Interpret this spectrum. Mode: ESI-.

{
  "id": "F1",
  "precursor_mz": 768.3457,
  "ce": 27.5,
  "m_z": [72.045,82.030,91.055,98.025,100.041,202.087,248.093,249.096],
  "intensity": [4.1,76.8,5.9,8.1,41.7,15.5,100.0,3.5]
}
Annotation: Low-mass fragments fit 100.041 C4H6NO2-, 98.025 C4H4NO2-, 91.055 C7H7-, 82.030 C4H4NO-. No confident formula. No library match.

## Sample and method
Source given for the study: Aconitum carmichaelii
MS platform: Q Exactive
Dataset: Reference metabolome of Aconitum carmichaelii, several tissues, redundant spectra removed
